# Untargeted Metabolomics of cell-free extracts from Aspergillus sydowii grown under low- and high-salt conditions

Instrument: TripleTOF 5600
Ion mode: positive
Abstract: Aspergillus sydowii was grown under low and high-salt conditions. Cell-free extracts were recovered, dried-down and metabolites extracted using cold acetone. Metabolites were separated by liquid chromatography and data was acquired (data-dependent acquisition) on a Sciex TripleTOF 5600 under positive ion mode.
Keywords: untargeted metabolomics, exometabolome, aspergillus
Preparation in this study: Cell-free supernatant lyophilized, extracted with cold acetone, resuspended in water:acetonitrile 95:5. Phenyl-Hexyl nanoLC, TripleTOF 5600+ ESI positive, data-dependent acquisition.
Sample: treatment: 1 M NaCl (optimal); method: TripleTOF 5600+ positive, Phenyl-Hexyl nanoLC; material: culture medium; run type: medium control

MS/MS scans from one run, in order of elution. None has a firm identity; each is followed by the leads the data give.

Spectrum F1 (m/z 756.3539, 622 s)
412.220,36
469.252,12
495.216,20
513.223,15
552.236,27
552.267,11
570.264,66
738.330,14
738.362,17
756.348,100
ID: Formula: undetermined. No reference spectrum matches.

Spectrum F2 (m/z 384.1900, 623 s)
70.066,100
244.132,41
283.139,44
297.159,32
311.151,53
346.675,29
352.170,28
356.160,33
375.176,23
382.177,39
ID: Losses from the precursor: C2H4 to 356.160. Low-mass fragments fit 70.066 C4H8N+. Often a marker: 70.066 (proline immonium); isomers are possible. Formula: undetermined. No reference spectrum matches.

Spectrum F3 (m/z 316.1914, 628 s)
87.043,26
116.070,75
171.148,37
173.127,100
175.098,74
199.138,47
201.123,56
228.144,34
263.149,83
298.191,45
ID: Low-mass fragments fit 116.070 C5H10NO2+, 87.043 C4H7O2+. Formula: undetermined. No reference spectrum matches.

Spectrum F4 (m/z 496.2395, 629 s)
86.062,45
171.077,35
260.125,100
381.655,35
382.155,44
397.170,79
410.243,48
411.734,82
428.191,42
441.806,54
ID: Losses from the precursor: C3H2O3 to 410.243. Low-mass fragments fit 86.062 C4H8NO+. Formula: undetermined. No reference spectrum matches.

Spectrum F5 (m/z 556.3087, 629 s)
147.076,14 C5H11N2O3+
187.070,12 C7H11N2O4+
226.119,8 C10H16N3O3+
244.130,96
284.117,8
301.151,100 C12H21N4O5+
313.188,11
382.208,9
400.217,47
556.303,83 precursor
ID: C24H42N7O8+; most likely C24H41N7O8 as [M+H]+. No structure assigned. A better scan would help confirm this. Estimated probability 0.89.

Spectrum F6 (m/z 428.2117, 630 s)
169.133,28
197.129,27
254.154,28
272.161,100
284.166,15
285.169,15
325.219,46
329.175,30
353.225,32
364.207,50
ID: Formula: undetermined. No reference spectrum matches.

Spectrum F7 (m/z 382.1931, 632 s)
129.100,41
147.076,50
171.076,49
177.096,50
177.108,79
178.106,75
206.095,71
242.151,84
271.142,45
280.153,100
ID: Formula: undetermined. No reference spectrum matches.

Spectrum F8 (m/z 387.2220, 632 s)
70.067,8 C4H8N+
189.087,6 C7H13N2O4+
217.116,23 C9H17N2O4+
229.156,100 C11H21N2O3+
234.087,10
281.056,6
283.050,13
286.181,7
287.150,6
369.214,7 C17H29N4O5+
ID: Tentative composition C17H31N4O6+. Estimated probability 0.60.

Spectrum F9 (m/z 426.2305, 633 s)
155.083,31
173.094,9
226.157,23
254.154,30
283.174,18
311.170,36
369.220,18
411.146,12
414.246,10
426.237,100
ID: Formula: undetermined. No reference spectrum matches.

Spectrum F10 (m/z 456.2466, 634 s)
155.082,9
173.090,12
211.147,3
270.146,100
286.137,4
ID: Formula candidates: C25H34N3O5+, score 0.14. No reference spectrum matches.

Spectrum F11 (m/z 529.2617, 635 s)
155.082,19 C7H11N2O2+
169.100,12 C13H13+
187.108,13 C8H15N2O3+
201.123,15 C9H17N2O3+
226.122,24 C15H16NO+
244.128,85
301.151,100
424.222,13 C19H30N5O6+
511.268,13
529.263,68 precursor
ID: C22H37N6O9+; most likely C22H36N6O9 as [M+H]+. No structure assigned. Likely class: Polypeptides. Estimated probability 0.90.

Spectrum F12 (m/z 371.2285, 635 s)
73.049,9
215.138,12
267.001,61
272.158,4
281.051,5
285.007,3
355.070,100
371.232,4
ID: Likely siloxane background ion. Estimated probability 0.95.

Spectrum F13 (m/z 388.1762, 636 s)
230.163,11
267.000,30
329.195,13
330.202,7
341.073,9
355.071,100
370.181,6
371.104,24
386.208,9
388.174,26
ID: Formula: undetermined. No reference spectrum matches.

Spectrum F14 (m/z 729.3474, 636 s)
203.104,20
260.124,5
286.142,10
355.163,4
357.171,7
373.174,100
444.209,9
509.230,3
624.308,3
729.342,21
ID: C30H49N8O13+; most likely C30H48N8O13 as [M+H]+. No structure assigned. Likely class: Polypeptides. Estimated probability 0.79.

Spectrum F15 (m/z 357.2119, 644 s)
70.067,7 C4H8N+
115.043,5
226.120,18 C10H16N3O3+
229.155,100 C11H21N2O3+
267.021,4
269.000,7
276.159,4
286.175,16 C13H24N3O4+
311.208,13 C15H27N4O3+
339.193,6
ID: [M+H]+ of C16H28N4O5; a weak lead is CCC(C)C(NC(=O)C1CCCN1C(=O)CNC(=O)C(C)N)C(=O)O or something close to it. Likely class: Polypeptides. Estimated probability 0.51.
Structure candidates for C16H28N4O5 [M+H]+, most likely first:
0.33 CCC(C)C(NC(=O)C1CCCN1C(=O)CNC(=O)C(C)N)C(=O)O
0.04 CC(C)CC(NC(=O)C1CCCN1C(=O)CNC(=O)C(C)N)C(=O)O (in silico)
0.63 something else

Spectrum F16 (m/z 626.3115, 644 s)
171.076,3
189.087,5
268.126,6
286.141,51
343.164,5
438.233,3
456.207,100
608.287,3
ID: Tentative composition C27H44N7O10+. Estimated probability 0.66.

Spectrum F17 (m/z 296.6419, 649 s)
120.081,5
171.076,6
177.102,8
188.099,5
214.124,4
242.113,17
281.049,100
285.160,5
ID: Likely siloxane background ion. Estimated probability 0.95.

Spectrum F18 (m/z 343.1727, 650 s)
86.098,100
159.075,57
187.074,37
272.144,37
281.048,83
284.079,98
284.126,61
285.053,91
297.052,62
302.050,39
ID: Low-mass fragments fit 86.098 C5H12N+. Often a marker: 86.098 (leucine or isoleucine immonium); isomers are possible. Formula: undetermined. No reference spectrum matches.

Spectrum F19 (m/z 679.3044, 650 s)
244.129,50
333.156,23
379.161,26
408.185,38
414.201,45
436.170,25
436.193,55
511.253,100
533.224,22
604.271,17 C27H38N7O9+
ID: C29H43N8O11+; most likely C29H42N8O11 as [M+H]+. No structure assigned. A better scan would help confirm this. Estimated probability 0.83.

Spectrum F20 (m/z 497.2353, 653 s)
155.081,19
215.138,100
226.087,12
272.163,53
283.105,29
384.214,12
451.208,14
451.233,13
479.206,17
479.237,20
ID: Losses from the precursor: CH2O2 to 451.233. Formula: undetermined. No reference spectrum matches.

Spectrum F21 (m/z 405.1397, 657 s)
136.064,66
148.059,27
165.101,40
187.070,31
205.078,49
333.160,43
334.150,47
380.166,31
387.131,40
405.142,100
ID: Losses from the precursor: H2O to 387.131. Formula candidates: C21H22N2NaO5+, score 0.51. If C21H22N2NaO5+: fragments: 387.131 C21H20N2NaO4+, 148.059 C5H10NO4+. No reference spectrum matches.

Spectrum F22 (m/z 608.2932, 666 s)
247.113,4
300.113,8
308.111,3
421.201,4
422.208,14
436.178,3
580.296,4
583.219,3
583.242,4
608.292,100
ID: Losses from the precursor: CO to 580.296. Formula: undetermined. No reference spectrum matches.

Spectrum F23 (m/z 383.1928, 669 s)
70.066,13 C4H8N+
127.088,10 C6H11N2O+
169.130,18
215.139,83 C10H19N2O3+
238.116,13
266.111,78 C12H16N3O4+
295.116,50
313.129,15 C16H17N4O3+
337.185,100 C16H25N4O4+
383.189,11 precursor
ID: C17H27N4O6+; most likely C17H26N4O6 as [M+H]+. No structure assigned. Estimated probability 0.89.
Structure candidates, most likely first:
0.19 CC(C)C(NC(=O)C1CCCN1C(=O)CNC(=O)C1CCC(=O)N1)C(=O)O as [M+H]+ (in silico)
0.03 CC(C)C(NC(=O)C1CCCN1C(=O)CNC(=O)C(N)CCC(=O)O)C(=O)O as [M+H-H2O]+ (in silico)
0.78 something else

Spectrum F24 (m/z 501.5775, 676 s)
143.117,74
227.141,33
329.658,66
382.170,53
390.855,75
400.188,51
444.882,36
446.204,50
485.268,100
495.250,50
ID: Formula: undetermined. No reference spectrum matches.

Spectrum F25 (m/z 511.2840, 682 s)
183.149,38 C10H19N2O+
226.119,30 C10H16N3O3+
268.166,12 C13H22N3O3+
283.139,11
311.206,88
339.205,40
368.227,50 C17H30N5O4+
383.228,47
396.222,100 C18H30N5O5+
511.284,58 precursor
ID: C23H39N6O7+; most likely C23H38N6O7 as [M+H]+. No structure assigned. A better scan would help confirm this. Estimated probability 0.86.

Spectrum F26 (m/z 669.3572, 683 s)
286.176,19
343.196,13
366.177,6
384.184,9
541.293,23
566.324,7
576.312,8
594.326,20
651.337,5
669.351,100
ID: Losses from the precursor: C2H5NO2 to 594.326. Formula: undetermined. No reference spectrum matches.

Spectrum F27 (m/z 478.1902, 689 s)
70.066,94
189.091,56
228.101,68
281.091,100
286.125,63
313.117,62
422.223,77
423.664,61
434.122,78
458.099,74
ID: Low-mass fragments fit 70.066 C4H8N+. Often a marker: 70.066 (proline immonium); isomers are possible. Formula: undetermined. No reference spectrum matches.

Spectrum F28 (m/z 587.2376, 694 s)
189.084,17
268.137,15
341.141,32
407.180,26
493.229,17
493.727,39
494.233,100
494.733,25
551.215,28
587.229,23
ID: Losses from the precursor: 2 H2O to 551.215, C6H12O6 to 407.180. Formula: undetermined. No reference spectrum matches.

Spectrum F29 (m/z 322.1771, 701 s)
120.080,36 C8H10N+
129.102,95 C6H13N2O+
157.095,89 C7H13N2O2+
166.087,100 C9H12NO2+
188.013,26
188.984,31
193.138,58
222.145,16 C8H20N3O4+
234.016,52
260.113,22
ID: Tentative composition C16H24N3O4+. Estimated probability 0.58.

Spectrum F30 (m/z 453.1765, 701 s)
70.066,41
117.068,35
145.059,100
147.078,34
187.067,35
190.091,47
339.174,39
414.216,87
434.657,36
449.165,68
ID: Low-mass fragments fit 145.059 C5H9N2O3+, 70.066 C4H8N+. Often a marker: 70.066 (proline immonium); isomers are possible. Formula: undetermined. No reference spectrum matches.

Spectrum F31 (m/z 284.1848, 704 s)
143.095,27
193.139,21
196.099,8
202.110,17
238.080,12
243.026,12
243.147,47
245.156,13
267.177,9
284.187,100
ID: Formula: undetermined. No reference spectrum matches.

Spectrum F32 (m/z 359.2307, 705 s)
189.087,28 C7H13N2O4+
212.094,20 C10H14NO4+
228.134,65 C10H18N3O3+
229.214,22 C14H29O2+
246.146,48 C10H20N3O4+
261.123,60
271.262,100
296.195,30 C15H26N3O3+
341.081,33
359.226,51 precursor
ID: Tentative composition C16H31N4O5+. This spectrum alone may not be enough to confirm it. Estimated probability 0.68.
Structure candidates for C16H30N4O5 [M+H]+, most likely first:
0.12 Ile-Gln-Val, CCC(C)C(N)C(=O)NC(CCC(N)=O)C(=O)NC(C(=O)O)C(C)C
0.07 Leu-Gln-Val, CC(C)CC(N)C(=O)NC(CCC(N)=O)C(=O)NC(C(=O)O)C(C)C
0.81 something else

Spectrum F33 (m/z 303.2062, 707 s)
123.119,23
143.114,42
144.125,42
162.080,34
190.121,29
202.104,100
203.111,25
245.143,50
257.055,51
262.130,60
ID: Tentative composition C14H28N3O4+. The selected precursor is its M+1 isotope peak.

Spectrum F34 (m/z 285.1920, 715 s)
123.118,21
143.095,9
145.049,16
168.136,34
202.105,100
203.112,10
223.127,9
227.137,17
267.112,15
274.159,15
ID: Formula candidates: C13H25N4O3+, score 0.73. If right, neutral C13H24N4O3, [M+H]+. If C13H25N4O3+: main product ions: 227.137 C11H19N2O3+, 203.112 C7H15N4O3+, 145.049 C7H5N4+, 123.118 C9H15+. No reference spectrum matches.
